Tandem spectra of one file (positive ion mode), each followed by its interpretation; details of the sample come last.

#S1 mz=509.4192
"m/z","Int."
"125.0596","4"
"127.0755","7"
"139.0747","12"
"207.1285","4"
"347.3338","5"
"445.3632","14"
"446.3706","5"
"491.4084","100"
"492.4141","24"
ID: C31H57O5+; most likely C31H56O5 as [M+H]+. No structure assigned. (p = 0.74). RT 11.5 min.
Peak formulas, by exact mass: m/z 125.0596 C7H9O2+; m/z 127.0755 C7H11O2+; m/z 139.0747 C8H11O2+; m/z 491.4084 C31H55O4+ (H2O lost)

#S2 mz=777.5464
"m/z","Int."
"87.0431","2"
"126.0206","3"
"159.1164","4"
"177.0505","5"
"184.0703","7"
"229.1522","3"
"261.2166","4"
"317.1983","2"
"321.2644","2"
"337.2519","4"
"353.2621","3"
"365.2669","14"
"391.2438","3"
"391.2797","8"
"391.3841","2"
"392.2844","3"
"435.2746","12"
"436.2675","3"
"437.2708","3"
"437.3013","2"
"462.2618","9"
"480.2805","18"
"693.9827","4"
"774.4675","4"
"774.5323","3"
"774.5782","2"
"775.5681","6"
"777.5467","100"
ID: Low-mass fragments fit 159.1164 C12H15+, 87.0431 C4H7O2+. Formula: undetermined. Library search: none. RT 11.5 min.

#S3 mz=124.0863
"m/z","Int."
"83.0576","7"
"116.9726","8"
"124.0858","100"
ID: Composition C6H10N3+; not identified further. A better scan would help confirm this. RT 11.5 min.

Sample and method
Organism or sample type: Mus musculus
Instrument: maXis
Study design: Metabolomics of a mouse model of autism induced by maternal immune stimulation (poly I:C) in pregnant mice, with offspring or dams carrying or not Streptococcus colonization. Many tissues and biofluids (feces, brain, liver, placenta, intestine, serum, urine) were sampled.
This injection: material: feces; treatment: saline, Streptococcus
Dataset: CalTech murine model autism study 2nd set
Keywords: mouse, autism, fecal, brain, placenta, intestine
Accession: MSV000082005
